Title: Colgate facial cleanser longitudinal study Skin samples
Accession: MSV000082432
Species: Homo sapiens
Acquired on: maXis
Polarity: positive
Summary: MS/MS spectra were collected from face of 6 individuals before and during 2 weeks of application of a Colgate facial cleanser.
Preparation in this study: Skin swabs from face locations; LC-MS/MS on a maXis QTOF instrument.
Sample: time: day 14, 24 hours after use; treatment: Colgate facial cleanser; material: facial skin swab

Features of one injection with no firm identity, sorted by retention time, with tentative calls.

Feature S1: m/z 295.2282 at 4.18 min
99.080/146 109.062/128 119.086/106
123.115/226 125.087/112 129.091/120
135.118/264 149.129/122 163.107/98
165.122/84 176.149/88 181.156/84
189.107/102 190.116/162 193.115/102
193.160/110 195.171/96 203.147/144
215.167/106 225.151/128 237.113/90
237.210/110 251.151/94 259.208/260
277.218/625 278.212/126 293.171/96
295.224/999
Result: Tentative composition C18H31O3+.

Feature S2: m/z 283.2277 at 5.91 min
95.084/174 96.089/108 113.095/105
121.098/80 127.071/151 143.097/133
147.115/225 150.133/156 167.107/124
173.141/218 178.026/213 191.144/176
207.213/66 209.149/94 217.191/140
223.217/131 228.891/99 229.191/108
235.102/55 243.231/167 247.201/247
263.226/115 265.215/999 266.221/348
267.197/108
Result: Tentative composition C17H31O3+.

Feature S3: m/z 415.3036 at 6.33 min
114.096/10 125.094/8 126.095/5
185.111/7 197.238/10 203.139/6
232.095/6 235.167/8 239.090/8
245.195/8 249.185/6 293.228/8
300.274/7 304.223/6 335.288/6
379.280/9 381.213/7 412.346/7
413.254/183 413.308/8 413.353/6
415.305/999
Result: Tentative composition C21H44NaO6+. Another ion of the same compound would help confirm this.

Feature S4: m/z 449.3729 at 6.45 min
126.053/70 127.054/23 133.083/18
163.108/20 168.100/18 [C7H15NNaO2+] 191.143/20 [C13H19O+]
225.114/18 243.056/18 251.165/25
255.195/23 267.266/20 [C18H35O+] 301.092/14
322.026/29 324.322/85 325.334/21
346.311/92 [C23H40NO+] 369.300/40 373.194/21
391.367/192 392.371/73 422.208/20
442.291/24 447.304/25 449.370/999 [C25H50N2NaO3+ (precursor)]
Result: Tentative composition C25H50N2NaO3+. Another ion of the same compound would help confirm this.

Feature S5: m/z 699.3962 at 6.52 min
97.063/24 107.071/28 167.153/23
283.265/47 [C18H35O2+] 284.260/37 299.258/23
303.286/39 319.224/120 320.220/23
320.316/48 321.239/84 325.273/285
326.278/29 383.246/30 400.275/23
401.212/29 405.221/32 406.247/26
427.228/36 563.321/27 619.438/999 [C31H64NaO10+]
620.445/403 621.441/97 622.467/34
644.482/28 683.394/22 697.449/41
699.393/25 [C31H64NaO13S+ (precursor)]
Result: C31H64NaO13S+; most likely C31H64O13S as [M+Na]+. No structure assigned. This scan alone may not settle the call.
Possible structures for C31H64O13S [M+Na]+ (probability): 0.39 CCCCCCCCCCCCCOCCOCCOCCOCCOCCOCCOCCOCCOCCOS(=O)(=O)O; 0.61 none of these

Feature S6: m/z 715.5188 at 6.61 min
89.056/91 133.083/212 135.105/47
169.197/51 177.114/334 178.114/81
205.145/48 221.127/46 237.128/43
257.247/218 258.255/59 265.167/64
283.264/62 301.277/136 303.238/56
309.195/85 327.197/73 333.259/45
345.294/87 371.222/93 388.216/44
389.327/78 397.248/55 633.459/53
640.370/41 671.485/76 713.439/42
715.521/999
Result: Tentative composition C36H75O13+. This scan alone may not settle the call.

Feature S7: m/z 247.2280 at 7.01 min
122.104/128 124.089/303 170.126/76
173.093/139 191.177/121 229.217/999 [C14H29O2+]
230.222/161 231.211/38
Result: Tentative composition C14H31O3+.

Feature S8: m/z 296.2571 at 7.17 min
81.068/39 95.085/100 [C7H11+] 97.065/44 [C6H9O+]
97.101/53 [C7H13+] 101.061/51 109.101/41 [C8H13+]
111.080/111 [C7H11O+] 111.116/57 [C8H15+] 121.103/86
123.118/71 [C9H15+] 125.095/54 [C8H13O+] 135.117/89 [C10H15+]
139.109/98 143.103/77 149.134/78
157.119/48 167.144/86 [C11H19O+] 171.137/109 [C10H19O2+]
181.156/125 185.155/107 [C11H21O2+] 195.171/55
196.176/37 199.170/96 [C12H23O2+] 219.210/543 [C16H27+]
237.220/999 [C16H29O+] 238.225/215 255.230/805 [C16H31O2+]
256.234/146
Result: Tentative composition C18H34NO2+. This scan alone may not settle the call.

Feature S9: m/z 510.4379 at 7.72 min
85.100/36 89.056/65 101.056/40
125.133/45 [C9H17+] 128.154/36 133.087/181
147.112/38 177.116/228 183.100/102
201.165/59 211.138/52 240.157/59
240.229/39 251.122/44 281.222/39
283.175/237 [C12H27O7+] 284.177/51 299.301/48
305.243/48 313.267/41 449.375/72
450.386/61 493.411/999 [C27H57O7+] 494.413/330
495.421/62 508.363/44 508.403/43
510.439/822 [C27H60NO7+ (precursor)]
Result: Tentative composition C27H60NO7+. Another ion of the same compound would help confirm this.

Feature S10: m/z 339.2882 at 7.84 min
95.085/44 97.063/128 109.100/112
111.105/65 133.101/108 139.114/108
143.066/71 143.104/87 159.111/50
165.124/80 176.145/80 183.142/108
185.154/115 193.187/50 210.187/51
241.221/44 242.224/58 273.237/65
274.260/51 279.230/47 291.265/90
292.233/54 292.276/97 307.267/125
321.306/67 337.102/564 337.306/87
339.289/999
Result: Tentative composition C21H39O3+. This scan alone may not settle the call.

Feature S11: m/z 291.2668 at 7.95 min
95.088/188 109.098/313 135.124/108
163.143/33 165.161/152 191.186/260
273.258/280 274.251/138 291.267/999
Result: Tentative composition C20H35O+.

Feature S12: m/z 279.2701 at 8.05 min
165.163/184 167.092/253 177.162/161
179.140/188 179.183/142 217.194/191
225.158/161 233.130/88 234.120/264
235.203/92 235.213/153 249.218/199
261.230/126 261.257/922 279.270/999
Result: Candidate ion formulas, none certain: C19H35O+, score 0.76. Under C19H35O+: assigned ions: 261.257 C19H33+, 217.194 C16H25+, 177.162 C13H21+, 165.163 C12H21+. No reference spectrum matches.

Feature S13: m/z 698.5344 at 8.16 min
89.062/21 177.113/31 221.138/38
311.296/999 [C20H39O2+] 312.299/216 313.292/21
681.517/76 [C36H73O11+] 682.508/24 698.542/441 [C36H76NO11+ (precursor)]
Result: Tentatively CCCCCCCCCCCCCCCCCC(=O)OCCOCCOCCOCCOCCOCCOCCOCCOCCO or a related isomer (C36H72O11, [M+NH4]+). Class: Fatty Acyls.
Possible structures for C36H72O11 [M+NH4]+ (probability): 0.67 CCCCCCCCCCCCCCCCCC(=O)OCCOCCOCCOCCOCCOCCOCCOCCOCCO; 0.33 none of these

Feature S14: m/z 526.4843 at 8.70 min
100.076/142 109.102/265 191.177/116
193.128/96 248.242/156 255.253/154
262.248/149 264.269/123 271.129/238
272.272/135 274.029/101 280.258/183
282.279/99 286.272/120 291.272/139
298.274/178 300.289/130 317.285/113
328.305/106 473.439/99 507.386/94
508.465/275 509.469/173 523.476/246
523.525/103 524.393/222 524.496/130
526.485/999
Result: By mass alone: 109.102 C8H13+, 100.076 C5H10NO+. No confident formula. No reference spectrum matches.

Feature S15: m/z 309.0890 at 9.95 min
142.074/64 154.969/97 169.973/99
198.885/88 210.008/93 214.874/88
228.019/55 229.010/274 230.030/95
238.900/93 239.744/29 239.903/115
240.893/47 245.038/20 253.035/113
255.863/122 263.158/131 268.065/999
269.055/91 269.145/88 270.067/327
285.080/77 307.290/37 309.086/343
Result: Tentative composition C17H14ClN4+.
